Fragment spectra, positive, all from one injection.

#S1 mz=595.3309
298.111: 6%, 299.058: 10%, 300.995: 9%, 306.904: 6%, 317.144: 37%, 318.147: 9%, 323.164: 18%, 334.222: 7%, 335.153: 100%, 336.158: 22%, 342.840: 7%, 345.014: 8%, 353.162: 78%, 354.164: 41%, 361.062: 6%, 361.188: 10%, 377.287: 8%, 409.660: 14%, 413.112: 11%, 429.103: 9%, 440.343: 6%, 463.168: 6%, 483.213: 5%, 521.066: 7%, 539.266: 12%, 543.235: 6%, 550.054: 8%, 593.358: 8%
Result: No confident match or formula. tR 6.2 min.

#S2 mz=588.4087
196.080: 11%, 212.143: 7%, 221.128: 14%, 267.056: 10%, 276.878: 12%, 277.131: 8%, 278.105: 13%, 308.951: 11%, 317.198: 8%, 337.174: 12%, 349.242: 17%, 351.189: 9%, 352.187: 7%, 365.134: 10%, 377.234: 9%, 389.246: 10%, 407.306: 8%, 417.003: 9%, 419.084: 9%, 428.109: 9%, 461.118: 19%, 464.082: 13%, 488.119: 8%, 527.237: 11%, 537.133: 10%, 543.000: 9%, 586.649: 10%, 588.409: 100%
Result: The ion is C30H55N5NaO5+. This ion alone may not settle the call. tR 6.8 min.

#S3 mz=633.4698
207.099: 13% C10H16NaO3+, 319.226: 100%, 320.228: 19%, 337.229: 7%, 353.197: 4% C19H29O6+
Result: Ion formula probably C36H66NaO7+. This ion alone may not settle the call. (p = 0.52). tR 7.1 min.

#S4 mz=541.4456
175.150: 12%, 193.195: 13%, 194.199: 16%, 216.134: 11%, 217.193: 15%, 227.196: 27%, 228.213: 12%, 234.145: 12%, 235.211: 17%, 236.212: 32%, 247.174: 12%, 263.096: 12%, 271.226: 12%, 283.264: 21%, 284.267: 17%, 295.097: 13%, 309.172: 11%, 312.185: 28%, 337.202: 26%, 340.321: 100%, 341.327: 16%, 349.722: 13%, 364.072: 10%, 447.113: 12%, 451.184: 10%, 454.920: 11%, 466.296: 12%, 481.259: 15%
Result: Ion formula probably C32H61O6+. Some main peaks are unassigned, so the spectrum may be mixed. tR 7.6 min.

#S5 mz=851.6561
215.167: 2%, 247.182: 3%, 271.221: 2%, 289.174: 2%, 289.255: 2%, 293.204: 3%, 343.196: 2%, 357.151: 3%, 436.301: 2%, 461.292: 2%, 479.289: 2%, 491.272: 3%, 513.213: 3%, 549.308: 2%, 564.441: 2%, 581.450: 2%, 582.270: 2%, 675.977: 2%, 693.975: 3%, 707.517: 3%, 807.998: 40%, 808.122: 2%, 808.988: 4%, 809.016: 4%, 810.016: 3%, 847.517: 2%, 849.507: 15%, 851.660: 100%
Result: Ion formula probably C48H92NaO10+. This ion alone may not settle the call. tR 9.0 min.

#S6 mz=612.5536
203.103: 9%, 222.125: 10%, 241.186: 12%, 265.250: 30%, 266.105: 10%, 272.172: 9%, 274.253: 11% C19H32N+, 277.103: 23%, 279.231: 9% C18H31O2+, 293.204: 16%, 295.189: 9% C17H27O4+, 307.302: 10%, 313.276: 82% C22H35N+•, 314.281: 23%, 339.288: 43% C21H39O3+, 339.363: 9% C23H47O+, 340.304: 17%, 341.284: 9%, 401.350: 10%, 407.288: 14%, 409.360: 12%, 411.357: 20%, 485.324: 9%, 548.405: 11%, 552.578: 12%, 577.519: 100% C37H69O4+, 578.523: 27%, 612.548: 14% precursor
Result: Ion formula probably C37H74NO5+. Class: Glycerolipids. (p = 0.83). tR 9.6 min.

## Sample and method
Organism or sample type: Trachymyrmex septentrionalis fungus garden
MS platform: maXis
Material: fungus garden
Extract: dichloromethane/methanol
Method: C18 reversed phase, ESI, maXis Q-TOF
Study: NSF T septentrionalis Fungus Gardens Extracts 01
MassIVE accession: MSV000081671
